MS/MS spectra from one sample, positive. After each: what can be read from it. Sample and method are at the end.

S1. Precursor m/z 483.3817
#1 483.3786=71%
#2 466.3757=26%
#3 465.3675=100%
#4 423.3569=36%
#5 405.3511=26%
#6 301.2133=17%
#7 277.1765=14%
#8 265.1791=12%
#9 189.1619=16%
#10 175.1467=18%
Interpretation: Likely formula C32H50O3 ([M+H]+, ion C32H51O3+). Likely class: Prenol lipids. RT 16.9 min.
Assigned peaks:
- 175.1467 C13H19+
- 265.1791 C16H25O3+
- 277.1765 C17H25O3+
- 301.2133 C20H29O2+ (loss of C12H22O)
- 405.3511 C30H45+ (loss of C2H6O3)
- 423.3569 C30H47O+ (loss of C2H4O2)
- 465.3675 C32H49O2+ (loss of H2O)
- 483.3786 C32H51O3+ (precursor)

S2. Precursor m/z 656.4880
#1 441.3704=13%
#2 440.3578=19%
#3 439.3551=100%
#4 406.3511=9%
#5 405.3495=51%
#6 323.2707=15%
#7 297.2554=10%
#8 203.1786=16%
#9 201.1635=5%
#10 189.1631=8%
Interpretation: Tentative composition C40H66NO6+. RT 16.9 min.
Structure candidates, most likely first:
- C=CCOC(=O)C12CCC(C(=C)C)C1C1CCC3C4(C)CCC(OC(=O)CC(C)(C)CC(=O)O)C(C)(C)C4CCC3(C)C1(C)CC2 as [M+NH4]+, p=4%
- C=CCOC(=O)CC(C)(C)CC(=O)OC1CCC2(C)C(CCC3(C)C2CCC2C4C(C(=C)C)CCC4(C(=O)O)CCC23C)C1(C)C as [M+NH4]+, p=4%
- C=C(C)C1CCC2(NC(=O)OC(C)(C)C)CCC3(C)C(CCC4C5(C)CCC(OC(=O)C(C)(C)CC(=O)O)C(C)(C)C5CCC43C)C12 as [M+H]+, p=3%
- not listed, p=89%
Assigned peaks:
- 201.1635 C15H21+
- 297.2554 C22H33+
- 323.2707 C24H35+
- 405.3495 C30H45+
- 439.3551 C30H47O2+
- 441.3704 C30H49O2+

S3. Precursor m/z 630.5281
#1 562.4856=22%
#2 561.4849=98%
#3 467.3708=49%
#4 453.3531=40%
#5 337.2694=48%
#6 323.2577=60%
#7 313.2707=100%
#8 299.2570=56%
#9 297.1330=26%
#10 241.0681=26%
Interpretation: Tentative composition C36H72NO7+. RT 17.0 min.
Assigned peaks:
- 299.2570 C18H35O3+
- 313.2707 C19H37O3+
- 323.2577 C20H35O3+
- 337.2694 C21H37O3+

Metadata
Source given for the study: eudicotyledons
MS platform: Maxis II q-TOF
Preparation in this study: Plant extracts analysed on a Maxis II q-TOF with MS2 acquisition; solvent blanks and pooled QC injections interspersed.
Data set: Various plant parts
Tags: Euphorbia, LC-MS
Accession: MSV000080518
